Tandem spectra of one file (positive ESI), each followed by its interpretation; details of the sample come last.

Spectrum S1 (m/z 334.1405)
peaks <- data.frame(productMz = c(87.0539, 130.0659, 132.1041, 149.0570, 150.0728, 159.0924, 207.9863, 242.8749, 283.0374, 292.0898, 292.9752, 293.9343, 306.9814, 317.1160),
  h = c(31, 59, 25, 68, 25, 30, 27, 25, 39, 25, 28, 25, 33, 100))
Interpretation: Best ion formula, uncertain: C16H20N3O5+. Retention time: 1.0 min.

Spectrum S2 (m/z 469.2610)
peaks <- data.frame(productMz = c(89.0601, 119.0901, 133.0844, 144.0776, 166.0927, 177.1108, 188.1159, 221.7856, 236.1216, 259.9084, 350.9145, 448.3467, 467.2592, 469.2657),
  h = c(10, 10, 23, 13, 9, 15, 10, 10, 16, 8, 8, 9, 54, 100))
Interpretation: Fragments with one fitting formula: 89.0601 C4H9O2+. Retention time: 3.6 min.

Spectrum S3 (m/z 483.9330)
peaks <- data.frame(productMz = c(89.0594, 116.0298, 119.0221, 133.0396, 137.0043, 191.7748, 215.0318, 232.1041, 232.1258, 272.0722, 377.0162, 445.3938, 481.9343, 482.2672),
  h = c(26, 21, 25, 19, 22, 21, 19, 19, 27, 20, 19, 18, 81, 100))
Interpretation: Fragments with one fitting formula: 89.0594 C4H9O2+. Retention time: 3.6 min.

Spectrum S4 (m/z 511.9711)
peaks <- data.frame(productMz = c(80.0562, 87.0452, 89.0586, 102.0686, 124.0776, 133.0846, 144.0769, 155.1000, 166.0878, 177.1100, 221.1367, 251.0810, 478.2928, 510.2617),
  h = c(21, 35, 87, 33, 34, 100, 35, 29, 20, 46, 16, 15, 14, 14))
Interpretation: Fragments with one fitting formula: 89.0586 C4H9O2+, 87.0452 C4H7O2+. Retention time: 3.7 min.

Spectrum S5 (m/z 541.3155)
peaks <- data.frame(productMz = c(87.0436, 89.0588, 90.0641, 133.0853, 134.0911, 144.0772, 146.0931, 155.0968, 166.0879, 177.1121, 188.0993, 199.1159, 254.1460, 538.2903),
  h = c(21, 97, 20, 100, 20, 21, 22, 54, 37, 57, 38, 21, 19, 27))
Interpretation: Fragments with one fitting formula: 89.0588 C4H9O2+, 87.0436 C4H7O2+. Retention time: 3.7 min.

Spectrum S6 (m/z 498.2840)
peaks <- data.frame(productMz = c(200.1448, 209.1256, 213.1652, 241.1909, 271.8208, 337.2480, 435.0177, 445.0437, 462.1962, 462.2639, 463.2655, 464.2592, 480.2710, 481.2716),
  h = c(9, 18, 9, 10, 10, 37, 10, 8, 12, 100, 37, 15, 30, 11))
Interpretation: Losses from the precursor: H2O to 480.2710, 2 H2O to 462.2639. Retention time: 3.8 min.

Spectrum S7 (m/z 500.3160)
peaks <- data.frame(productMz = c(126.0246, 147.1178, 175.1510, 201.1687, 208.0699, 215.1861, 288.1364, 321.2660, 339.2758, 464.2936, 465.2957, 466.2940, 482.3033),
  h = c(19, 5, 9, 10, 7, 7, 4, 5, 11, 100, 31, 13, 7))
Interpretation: Best ion formula, uncertain: C26H47NO6P+. Retention time: 4.1 min.
Peak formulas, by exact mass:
147.1178: C11H15+
288.1364: C13H23NO4P+
464.2936: C26H43NO4P+
482.3033: C26H45NO5P+
Possible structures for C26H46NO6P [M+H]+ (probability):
15% CC(CCC(=O)NCCP(=O)(O)O)C1CCC2C3C(O)CC4CC(O)CCC4(C)C3CCC12C
6% CC(CCC(=O)NCCP(=O)(O)O)C1CCC2C3CC(O)C4CC(O)CCC4(C)C3CCC12C
79% none of these

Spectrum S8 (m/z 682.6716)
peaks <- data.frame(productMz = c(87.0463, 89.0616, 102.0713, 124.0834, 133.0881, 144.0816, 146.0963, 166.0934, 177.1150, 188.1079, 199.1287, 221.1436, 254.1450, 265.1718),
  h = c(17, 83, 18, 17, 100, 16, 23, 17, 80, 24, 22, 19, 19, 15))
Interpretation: Fragments with one fitting formula: 146.0963 C10H12N+, 144.0816 C10H10N+. Retention time: 4.1 min.

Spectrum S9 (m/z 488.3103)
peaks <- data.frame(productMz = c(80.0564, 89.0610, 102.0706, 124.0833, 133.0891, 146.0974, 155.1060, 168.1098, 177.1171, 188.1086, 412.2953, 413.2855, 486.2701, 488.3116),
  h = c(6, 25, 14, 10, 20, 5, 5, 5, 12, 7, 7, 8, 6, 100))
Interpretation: Fragments with one fitting formula: 146.0974 C10H12N+, 89.0610 C4H9O2+. Retention time: 4.2 min.

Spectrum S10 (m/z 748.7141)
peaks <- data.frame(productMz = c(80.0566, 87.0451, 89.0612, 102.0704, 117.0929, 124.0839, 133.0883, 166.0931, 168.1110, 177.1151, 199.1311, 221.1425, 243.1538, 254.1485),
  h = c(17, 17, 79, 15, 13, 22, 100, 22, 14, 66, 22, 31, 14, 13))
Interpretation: Fragments with one fitting formula: 87.0451 C4H7O2+. Retention time: 4.2 min.

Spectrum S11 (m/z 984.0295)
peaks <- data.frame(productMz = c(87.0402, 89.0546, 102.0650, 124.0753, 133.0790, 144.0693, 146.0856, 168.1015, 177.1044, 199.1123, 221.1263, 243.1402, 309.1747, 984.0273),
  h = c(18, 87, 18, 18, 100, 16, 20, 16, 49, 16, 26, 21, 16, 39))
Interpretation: Fragments with one fitting formula: 102.0650 C3H8N3O+. Retention time: 4.4 min.

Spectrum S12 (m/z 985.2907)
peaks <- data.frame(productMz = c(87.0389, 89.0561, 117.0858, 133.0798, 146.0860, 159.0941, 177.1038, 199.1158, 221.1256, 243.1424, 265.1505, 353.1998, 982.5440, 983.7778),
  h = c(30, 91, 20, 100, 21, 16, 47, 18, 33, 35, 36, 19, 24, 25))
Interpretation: No annotation. Retention time: 4.4 min.

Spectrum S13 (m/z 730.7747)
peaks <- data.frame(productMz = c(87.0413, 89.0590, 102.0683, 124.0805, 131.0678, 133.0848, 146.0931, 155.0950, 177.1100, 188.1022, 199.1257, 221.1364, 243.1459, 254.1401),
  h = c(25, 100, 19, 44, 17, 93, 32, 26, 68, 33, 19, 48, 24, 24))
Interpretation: Fragments with one fitting formula: 89.0590 C4H9O2+. Retention time: 4.5 min.

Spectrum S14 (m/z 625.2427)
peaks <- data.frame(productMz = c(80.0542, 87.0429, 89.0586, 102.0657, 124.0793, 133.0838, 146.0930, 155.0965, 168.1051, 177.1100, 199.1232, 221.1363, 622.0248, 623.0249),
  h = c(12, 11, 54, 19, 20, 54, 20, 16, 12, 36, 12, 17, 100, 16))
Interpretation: Fragments with one fitting formula: 89.0586 C4H9O2+, 87.0429 C4H7O2+. Retention time: 4.5 min.

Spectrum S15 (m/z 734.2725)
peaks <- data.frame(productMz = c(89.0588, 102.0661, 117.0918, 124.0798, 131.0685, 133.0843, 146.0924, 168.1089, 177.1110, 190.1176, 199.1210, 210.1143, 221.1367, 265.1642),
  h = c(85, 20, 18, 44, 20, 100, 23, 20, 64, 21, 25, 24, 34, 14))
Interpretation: Fragments with one fitting formula: 117.0918 C6H13O2+, 89.0588 C4H9O2+. Retention time: 4.5 min.

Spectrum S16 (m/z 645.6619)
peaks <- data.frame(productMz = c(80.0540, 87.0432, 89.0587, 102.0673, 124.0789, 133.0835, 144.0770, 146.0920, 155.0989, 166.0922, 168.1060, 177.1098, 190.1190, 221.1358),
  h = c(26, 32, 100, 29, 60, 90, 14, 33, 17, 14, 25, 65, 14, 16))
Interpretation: Fragments with one fitting formula: 89.0587 C4H9O2+, 87.0432 C4H7O2+. Retention time: 4.5 min.

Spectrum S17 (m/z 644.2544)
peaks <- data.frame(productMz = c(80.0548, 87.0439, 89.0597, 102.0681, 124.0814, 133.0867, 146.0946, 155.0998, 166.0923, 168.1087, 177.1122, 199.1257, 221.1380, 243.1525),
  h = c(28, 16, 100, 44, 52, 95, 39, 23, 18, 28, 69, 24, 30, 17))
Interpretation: Fragments with one fitting formula: 133.0867 C6H13O3+, 89.0597 C4H9O2+, 87.0439 C4H7O2+. Retention time: 4.5 min.

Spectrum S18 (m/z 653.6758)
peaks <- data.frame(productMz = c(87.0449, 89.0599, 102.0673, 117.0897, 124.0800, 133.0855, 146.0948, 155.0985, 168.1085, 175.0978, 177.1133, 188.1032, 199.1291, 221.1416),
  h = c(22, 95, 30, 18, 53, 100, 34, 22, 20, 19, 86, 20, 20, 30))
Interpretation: Fragments with one fitting formula: 89.0599 C4H9O2+, 87.0449 C4H7O2+. Retention time: 4.5 min.

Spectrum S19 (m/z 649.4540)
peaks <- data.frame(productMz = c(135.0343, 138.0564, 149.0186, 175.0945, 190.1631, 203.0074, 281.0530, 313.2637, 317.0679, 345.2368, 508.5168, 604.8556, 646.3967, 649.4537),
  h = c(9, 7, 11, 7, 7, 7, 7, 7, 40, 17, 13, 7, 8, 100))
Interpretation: No annotation. Retention time: 6.3 min.

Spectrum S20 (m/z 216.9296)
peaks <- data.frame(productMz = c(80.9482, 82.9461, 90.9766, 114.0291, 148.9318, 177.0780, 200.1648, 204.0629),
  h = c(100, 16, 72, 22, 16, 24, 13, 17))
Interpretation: Likely inorganic or metal-containing ion. Retention time: 9.7 min.

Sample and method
Organism or sample type: Homo sapiens
Acquired on: impact
Clinical group: healthy
Method: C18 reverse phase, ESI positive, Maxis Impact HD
Extract: ethanol-water (9:1)
Time: day 0
Material: feces
Data set: Malawi Legume Study
Keywords: Stool, metabolomics
Repository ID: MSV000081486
